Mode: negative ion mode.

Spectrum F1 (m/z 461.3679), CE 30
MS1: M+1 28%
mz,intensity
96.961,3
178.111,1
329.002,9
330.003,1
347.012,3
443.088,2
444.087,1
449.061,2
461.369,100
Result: Ion formula probably C26H53O4S-. tR 7.4 min.

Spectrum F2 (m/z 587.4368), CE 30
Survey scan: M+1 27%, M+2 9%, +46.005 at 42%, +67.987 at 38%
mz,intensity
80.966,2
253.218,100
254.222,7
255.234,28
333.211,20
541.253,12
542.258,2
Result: Candidate ion formulas, none certain: C33H63O6S- (58% of fragment height). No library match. tR 7.4 min.

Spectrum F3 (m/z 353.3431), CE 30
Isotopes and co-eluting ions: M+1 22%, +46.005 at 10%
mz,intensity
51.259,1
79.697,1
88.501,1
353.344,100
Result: Ion formula probably C23H45O2-. Possibly formed in the source. tR 7.4 min.

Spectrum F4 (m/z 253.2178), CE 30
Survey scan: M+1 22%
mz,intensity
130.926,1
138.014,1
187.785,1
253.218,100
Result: Composition C16H29O2-; not identified further. tR 7.5 min.

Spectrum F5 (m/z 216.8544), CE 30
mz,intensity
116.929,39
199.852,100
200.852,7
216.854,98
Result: Reads as inorganic or metal-containing ion. Confidence 0.80. tR 7.5 min.

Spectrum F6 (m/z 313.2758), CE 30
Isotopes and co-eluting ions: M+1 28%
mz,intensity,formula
91.022,8,
255.234,100,C16H31O2- (C3H6O lost)
256.237,5,
313.276,6,C19H37O3- precursor
Result: A weak lead: FA 19:0;O, C19H38O3, [M-H]-. Confidence 0.51. tR 7.5 min.

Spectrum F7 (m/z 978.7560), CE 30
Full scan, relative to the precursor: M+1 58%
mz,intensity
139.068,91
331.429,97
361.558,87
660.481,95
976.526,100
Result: Composition C57H105NO9P-; not identified further. This scan alone may not settle the call. Some main peaks are unassigned, so the spectrum may be mixed. tR 7.5 min.

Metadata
Organism: Acinetobacter johnsonii
Mass spectrometer: Thermo Orbitrap Exploris 120
Group: psychrophile
Method: negative ion mode
Material: sterilized milk culture
Strain: isolate F22
Treatment: psychrophilic isolate inoculated, 6.5 C for 10 days
Sample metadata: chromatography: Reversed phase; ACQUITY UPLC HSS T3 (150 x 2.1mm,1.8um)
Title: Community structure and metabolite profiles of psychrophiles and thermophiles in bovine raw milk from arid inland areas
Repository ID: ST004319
